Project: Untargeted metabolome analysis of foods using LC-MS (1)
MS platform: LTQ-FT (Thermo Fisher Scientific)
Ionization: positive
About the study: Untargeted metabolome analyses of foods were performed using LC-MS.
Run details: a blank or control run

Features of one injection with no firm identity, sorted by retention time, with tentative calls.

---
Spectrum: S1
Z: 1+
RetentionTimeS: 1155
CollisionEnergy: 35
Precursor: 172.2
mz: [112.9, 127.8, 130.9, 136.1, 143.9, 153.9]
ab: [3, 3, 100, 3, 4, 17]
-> Tentative composition C10H22NO+.

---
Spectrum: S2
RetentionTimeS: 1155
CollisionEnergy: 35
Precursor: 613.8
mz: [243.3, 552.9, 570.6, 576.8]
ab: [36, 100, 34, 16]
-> Reads as inorganic or metal-containing ion. Estimated probability 0.65. The spectrum may be mixed.

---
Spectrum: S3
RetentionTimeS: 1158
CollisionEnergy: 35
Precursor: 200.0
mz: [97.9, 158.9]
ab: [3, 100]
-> Reads as inorganic or metal-containing ion. Estimated probability 0.65. The spectrum may be mixed.

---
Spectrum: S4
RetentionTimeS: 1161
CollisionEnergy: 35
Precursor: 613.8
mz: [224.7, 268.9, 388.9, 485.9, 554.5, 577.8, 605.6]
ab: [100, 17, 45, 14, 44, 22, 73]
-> Reads as inorganic or metal-containing ion. Estimated probability 0.65.

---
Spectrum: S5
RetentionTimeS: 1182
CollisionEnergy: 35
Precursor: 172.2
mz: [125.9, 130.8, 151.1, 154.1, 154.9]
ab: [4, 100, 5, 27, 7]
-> Tentative composition C10H22NO+.

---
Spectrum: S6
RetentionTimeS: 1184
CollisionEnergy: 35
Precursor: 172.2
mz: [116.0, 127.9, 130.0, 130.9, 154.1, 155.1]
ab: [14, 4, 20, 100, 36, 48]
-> Tentative composition C10H22NO+.

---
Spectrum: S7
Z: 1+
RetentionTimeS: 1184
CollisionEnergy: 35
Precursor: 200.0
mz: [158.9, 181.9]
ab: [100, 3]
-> Reads as inorganic or metal-containing ion. Estimated probability 0.65. The spectrum may be mixed.

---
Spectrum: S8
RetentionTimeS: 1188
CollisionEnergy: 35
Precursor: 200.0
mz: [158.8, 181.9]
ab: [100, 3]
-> Reads as inorganic or metal-containing ion. Estimated probability 0.65.

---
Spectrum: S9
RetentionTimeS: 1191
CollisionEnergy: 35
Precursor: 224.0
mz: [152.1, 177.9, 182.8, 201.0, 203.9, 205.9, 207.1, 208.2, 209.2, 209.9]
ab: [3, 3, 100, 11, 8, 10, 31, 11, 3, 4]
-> Reads as inorganic or metal-containing ion. Estimated probability 0.65.

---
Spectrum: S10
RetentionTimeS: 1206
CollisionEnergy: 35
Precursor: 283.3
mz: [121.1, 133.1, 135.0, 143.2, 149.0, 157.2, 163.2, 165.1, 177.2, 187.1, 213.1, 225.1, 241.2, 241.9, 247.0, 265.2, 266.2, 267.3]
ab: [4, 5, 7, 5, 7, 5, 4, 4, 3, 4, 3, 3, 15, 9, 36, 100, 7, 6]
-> Tentative composition C18H35O2+. This scan alone may not settle the call.

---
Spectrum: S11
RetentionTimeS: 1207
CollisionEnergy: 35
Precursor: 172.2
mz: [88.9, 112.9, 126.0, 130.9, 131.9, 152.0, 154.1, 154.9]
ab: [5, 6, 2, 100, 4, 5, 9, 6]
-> Tentative composition C10H22NO+. The spectrum may be mixed.

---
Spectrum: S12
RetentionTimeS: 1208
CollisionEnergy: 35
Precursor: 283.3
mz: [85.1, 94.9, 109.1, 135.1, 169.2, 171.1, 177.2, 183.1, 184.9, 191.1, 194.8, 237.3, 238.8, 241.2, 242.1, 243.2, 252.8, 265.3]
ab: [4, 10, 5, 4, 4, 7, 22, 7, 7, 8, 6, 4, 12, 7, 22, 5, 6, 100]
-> Tentative composition C18H35O2+. Estimated probability 0.71.

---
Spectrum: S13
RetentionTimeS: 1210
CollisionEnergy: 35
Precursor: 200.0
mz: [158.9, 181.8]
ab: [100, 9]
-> Reads as inorganic or metal-containing ion. Estimated probability 0.65. The spectrum may be mixed.

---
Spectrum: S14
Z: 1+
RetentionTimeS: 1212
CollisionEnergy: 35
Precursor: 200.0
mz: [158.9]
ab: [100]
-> Reads as inorganic or metal-containing ion. Estimated probability 0.65.

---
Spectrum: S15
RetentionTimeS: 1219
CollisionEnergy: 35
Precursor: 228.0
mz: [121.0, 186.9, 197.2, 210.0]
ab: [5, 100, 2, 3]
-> Reads as inorganic or metal-containing ion. Estimated probability 0.65.

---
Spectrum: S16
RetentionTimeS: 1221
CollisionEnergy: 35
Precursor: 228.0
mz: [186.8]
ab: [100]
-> Reads as inorganic or metal-containing ion. Estimated probability 0.65.

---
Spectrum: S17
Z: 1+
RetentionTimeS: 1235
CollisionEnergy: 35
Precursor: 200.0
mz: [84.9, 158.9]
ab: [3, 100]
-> Reads as inorganic or metal-containing ion. Estimated probability 0.65.

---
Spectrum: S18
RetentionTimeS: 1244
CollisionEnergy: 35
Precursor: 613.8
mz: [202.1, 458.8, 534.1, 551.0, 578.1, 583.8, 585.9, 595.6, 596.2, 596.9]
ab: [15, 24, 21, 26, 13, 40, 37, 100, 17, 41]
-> Reads as inorganic or metal-containing ion. Estimated probability 0.65. The spectrum may be mixed.

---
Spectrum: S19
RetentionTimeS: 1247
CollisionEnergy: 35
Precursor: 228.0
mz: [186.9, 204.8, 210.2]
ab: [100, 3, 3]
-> Reads as inorganic or metal-containing ion. Estimated probability 0.65.

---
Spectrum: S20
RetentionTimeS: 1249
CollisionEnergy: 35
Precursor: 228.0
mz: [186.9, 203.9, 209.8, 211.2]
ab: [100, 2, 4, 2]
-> Reads as inorganic or metal-containing ion. Estimated probability 0.65.

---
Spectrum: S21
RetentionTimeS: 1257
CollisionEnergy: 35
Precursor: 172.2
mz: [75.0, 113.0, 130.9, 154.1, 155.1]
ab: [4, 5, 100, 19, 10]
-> Tentative composition C10H22NO+. The spectrum may be mixed.

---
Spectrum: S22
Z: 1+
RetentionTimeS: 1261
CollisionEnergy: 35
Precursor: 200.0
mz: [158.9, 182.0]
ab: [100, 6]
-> Reads as inorganic or metal-containing ion. Estimated probability 0.65.

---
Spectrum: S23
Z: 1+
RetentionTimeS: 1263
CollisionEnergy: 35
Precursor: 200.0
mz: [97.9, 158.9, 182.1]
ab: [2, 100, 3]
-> Reads as inorganic or metal-containing ion. Estimated probability 0.65.

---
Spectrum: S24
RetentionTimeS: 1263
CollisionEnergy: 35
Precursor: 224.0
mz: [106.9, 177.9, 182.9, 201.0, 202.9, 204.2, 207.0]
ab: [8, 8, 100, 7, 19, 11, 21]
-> Reads as inorganic or metal-containing ion. Estimated probability 0.65. The spectrum may be mixed.

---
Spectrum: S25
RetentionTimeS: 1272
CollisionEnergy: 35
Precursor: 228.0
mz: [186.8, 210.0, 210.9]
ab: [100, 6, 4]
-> Reads as inorganic or metal-containing ion. Estimated probability 0.65.
